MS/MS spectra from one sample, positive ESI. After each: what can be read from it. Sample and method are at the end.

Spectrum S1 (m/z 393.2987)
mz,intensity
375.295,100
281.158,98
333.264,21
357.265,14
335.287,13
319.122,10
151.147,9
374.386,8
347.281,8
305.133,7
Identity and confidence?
The ion is C22H42NaO4+. This ion alone may not settle the call. Some main peaks are unassigned, so the spectrum may be mixed. Retention 733 s.

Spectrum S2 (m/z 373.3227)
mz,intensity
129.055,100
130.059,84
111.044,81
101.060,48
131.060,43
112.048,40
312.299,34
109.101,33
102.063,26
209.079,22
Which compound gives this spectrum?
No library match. No formula scored well. By mass alone: 129.055 C6H9O3+, 111.044 C6H7O2+, 109.101 C8H13+, 101.060 C5H9O2+. Retention 735 s.

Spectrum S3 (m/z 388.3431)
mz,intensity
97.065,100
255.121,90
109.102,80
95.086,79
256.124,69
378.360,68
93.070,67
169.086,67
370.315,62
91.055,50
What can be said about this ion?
Ion formula probably C22H46NO4+. This scan alone may not settle the call. Retention 736 s.
Peak formulas, by exact mass: 169.086 = C9H13O3+; 109.102 = C8H13+; 97.065 = C6H9O+; 95.086 = C7H11+; 93.070 = C7H9+; 91.055 = C7H7+

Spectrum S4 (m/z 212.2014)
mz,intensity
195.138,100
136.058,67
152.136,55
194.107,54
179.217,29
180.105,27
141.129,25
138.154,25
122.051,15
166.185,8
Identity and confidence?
Ion formula probably C13H26NO+. Some main peaks are unassigned, so the spectrum may be mixed. Retention 740 s.

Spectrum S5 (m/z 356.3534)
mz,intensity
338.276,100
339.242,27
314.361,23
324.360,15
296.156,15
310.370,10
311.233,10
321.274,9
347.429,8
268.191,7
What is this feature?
Ion formula probably C22H46NO2+. Some main peaks are unassigned, so the spectrum may be mixed. Retention 740 s.

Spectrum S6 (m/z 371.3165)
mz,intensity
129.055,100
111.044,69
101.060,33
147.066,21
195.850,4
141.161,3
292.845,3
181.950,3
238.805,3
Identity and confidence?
Likely Di(2-ethylhexyl) adipate, CCCCC(CC)COC(=O)CCCCC(=O)OCC(CC)CCCC (C22H42O4, [M+H]+). Retention 741 s.
Ranked candidates for C22H42O4 [M+H]+: 0.76 Di(2-ethylhexyl) adipate, CCCCC(CC)COC(=O)CCCCC(=O)OCC(CC)CCCC; 0.07 Dioctyl adipate, CCCCCCCCOC(=O)CCCCC(=O)OCCCCCCCC; 0.17 none of these
Peak formulas, by exact mass: 147.066 = C6H11O4+; 129.055 = C6H9O3+; 111.044 = C6H7O2+; 101.060 = C5H9O2+

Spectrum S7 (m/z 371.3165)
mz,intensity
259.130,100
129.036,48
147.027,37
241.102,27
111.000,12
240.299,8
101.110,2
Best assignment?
The ion is C22H43O4+. This scan alone may not settle the call. Some main peaks are unassigned, so the spectrum may be mixed. Retention 741 s.

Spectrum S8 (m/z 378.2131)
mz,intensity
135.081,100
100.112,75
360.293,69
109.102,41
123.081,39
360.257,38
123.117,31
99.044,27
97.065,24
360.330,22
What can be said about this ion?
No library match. No formula scored well. By mass alone: 135.081 C9H11O+, 123.117 C9H15+, 123.081 C8H11O+, 109.102 C8H13+, 100.112 C6H14N+, 97.065 C6H9O+. Retention 742 s.

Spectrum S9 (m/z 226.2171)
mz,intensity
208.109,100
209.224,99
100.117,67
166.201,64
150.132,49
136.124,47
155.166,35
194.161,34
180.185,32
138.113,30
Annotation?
Ion formula probably C14H28NO+. Some main peaks are unassigned, so the spectrum may be mixed. Retention 744 s.

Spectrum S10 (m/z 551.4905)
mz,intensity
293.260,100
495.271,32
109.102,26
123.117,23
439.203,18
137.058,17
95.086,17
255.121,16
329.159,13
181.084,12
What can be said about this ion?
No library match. No formula scored well. By mass alone: 123.117 C9H15+, 109.102 C8H13+, 95.086 C7H11+. Retention 746 s.

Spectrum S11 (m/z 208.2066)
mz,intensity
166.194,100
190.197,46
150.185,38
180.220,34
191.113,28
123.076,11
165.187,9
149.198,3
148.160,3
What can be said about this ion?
Ion formula probably C14H26N+. Some main peaks are unassigned, so the spectrum may be mixed. Retention 748 s.

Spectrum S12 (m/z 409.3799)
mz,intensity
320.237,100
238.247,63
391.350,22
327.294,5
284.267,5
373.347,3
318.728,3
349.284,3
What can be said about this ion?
Ion formula probably C25H49N2O2+. This scan alone may not settle the call. Some main peaks are unassigned, so the spectrum may be mixed. Retention 748 s.

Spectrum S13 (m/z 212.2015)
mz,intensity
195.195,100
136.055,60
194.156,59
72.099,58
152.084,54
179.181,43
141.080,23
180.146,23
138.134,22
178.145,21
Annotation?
Ion formula probably C13H26NO+. Some main peaks are unassigned, so the spectrum may be mixed. Retention 748 s.

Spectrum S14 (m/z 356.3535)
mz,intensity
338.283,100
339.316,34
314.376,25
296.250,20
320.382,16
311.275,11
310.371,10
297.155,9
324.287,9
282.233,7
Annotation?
Ion formula probably C22H46NO2+. Some main peaks are unassigned, so the spectrum may be mixed. Retention 749 s.

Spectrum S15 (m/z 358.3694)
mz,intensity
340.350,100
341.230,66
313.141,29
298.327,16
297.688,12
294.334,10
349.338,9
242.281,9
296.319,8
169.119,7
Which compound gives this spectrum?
Ion formula probably C22H48NO2+. Retention 750 s.

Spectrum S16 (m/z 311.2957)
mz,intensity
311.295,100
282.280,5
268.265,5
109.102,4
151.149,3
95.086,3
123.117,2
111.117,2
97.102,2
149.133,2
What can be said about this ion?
Ion C20H39O2+, likely [M+H]+ of C20H38O2; structure open. Retention 750 s.
Peak formulas, by exact mass: 311.295 = precursor; 151.149 = C11H19+; 149.133 = C11H17+; 123.117 = C9H15+; 111.117 = C8H15+; 109.102 = C8H13+; 97.102 = C7H13+; 95.086 = C7H11+

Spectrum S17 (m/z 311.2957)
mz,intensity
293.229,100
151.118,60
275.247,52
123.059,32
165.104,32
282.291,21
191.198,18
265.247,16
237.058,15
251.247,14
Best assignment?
The ion is C20H39O2+. This scan alone may not settle the call. Some main peaks are unassigned, so the spectrum may be mixed. Retention 750 s.

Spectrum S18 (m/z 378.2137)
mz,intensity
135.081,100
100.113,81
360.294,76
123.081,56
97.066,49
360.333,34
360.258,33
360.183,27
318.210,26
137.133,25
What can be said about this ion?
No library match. No formula scored well. By mass alone: 137.133 C10H17+, 135.081 C9H11O+, 123.081 C8H11O+, 100.113 C6H14N+, 97.066 C6H9O+. Retention 750 s.

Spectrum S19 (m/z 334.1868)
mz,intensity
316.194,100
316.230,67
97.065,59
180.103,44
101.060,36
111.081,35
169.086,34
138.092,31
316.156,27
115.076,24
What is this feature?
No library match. No formula scored well. By mass alone: 138.092 C8H12NO+, 115.076 C6H11O2+, 111.081 C7H11O+, 101.060 C5H9O2+, 97.065 C6H9O+. Retention 753 s.

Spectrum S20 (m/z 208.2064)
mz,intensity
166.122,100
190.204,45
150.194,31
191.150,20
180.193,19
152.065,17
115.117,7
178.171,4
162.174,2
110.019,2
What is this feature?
Ion formula probably C14H26N+. Some main peaks are unassigned, so the spectrum may be mixed. Retention 757 s.

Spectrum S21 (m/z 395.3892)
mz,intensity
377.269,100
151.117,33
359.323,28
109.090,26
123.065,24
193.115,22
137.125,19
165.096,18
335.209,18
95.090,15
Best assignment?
The ion is C26H51O2+. This scan alone may not settle the call. Some main peaks are unassigned, so the spectrum may be mixed. Retention 758 s.

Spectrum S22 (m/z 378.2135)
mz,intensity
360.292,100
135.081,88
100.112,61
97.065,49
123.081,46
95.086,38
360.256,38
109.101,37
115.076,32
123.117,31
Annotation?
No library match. No formula scored well. By mass alone: 135.081 C9H11O+, 123.117 C9H15+, 115.076 C6H11O2+, 109.101 C8H13+, 100.112 C6H14N+, 95.086 C7H11+. Retention 760 s.

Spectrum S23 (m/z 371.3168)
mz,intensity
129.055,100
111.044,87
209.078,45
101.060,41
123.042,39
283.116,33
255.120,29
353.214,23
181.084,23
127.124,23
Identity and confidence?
The ion is C22H43O4+. Retention 760 s.

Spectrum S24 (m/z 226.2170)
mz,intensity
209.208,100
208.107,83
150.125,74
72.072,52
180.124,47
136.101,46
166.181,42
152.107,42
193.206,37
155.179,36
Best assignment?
Ion formula probably C14H28NO+. This ion alone may not settle the call. Some main peaks are unassigned, so the spectrum may be mixed. Retention 762 s.

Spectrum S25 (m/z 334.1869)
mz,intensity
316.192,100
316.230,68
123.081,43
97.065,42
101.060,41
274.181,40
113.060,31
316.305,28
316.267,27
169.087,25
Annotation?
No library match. No formula scored well. By mass alone: 123.081 C8H11O+, 113.060 C6H9O2+, 101.060 C5H9O2+, 97.065 C6H9O+. Retention 762 s.

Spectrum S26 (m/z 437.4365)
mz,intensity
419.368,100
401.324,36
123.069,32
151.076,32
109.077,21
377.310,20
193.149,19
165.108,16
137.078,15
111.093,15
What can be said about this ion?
The ion is C29H57O2+. This scan alone may not settle the call. Some main peaks are unassigned, so the spectrum may be mixed. Retention 763 s.

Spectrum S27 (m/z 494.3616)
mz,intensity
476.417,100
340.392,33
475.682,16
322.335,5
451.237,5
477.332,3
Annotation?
The ion is C25H53NO6P+. This scan alone may not settle the call. Some main peaks are unassigned, so the spectrum may be mixed. Retention 764 s.

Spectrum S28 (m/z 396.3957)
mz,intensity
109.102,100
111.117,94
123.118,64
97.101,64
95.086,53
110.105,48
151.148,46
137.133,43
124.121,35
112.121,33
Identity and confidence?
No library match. Candidate ion formulas, none certain: C24H50N3O+ (score 0.10, explains 65%). By mass alone: 151.148 C11H19+, 137.133 C10H17+, 123.118 C9H15+, 111.117 C8H15+, 109.102 C8H13+, 97.101 C7H13+, 95.086 C7H11+. Retention 769 s.

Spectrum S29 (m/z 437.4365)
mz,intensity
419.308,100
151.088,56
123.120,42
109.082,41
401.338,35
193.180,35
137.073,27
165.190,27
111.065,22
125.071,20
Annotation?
The ion is C29H57O2+. This scan alone may not settle the call. Some main peaks are unassigned, so the spectrum may be mixed. Retention 771 s.

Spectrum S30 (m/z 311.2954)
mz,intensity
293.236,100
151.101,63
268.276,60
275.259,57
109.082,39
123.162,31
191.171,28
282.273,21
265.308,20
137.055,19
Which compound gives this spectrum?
Ion formula probably C20H39O2+. This scan alone may not settle the call. Some main peaks are unassigned, so the spectrum may be mixed. Retention 771 s.

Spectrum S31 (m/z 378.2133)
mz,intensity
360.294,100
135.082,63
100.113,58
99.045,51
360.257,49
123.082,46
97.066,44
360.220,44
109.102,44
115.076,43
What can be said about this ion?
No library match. No formula scored well. By mass alone: 115.076 C6H11O2+, 109.102 C8H13+, 100.113 C6H14N+, 99.045 C5H7O2+, 97.066 C6H9O+. Retention 771 s.

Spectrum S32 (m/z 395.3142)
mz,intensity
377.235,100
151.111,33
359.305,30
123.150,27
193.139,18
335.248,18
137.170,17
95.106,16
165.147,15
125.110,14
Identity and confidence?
The ion is C22H44NaO4+. This ion alone may not settle the call. Some main peaks are unassigned, so the spectrum may be mixed. Retention 774 s.

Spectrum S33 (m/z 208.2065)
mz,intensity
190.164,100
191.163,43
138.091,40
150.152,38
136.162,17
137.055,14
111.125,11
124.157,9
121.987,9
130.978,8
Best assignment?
Ion formula probably C14H26N+. This scan alone may not settle the call. Some main peaks are unassigned, so the spectrum may be mixed. Retention 775 s.

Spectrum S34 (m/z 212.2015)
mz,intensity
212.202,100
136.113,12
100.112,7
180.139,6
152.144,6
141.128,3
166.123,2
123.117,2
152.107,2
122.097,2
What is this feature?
Ion C13H26NO+, likely [M+H]+ of C13H25NO; structure open. Retention 775 s.

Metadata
Sample origin: Homo sapiens
Instrument: LTQ Orbitrap Velos
Sample: material: cells; strain: HEK293T-ACE2; treatment: SARS-CoV-2 infection (USA-WA1/2020); time: 24 h
Data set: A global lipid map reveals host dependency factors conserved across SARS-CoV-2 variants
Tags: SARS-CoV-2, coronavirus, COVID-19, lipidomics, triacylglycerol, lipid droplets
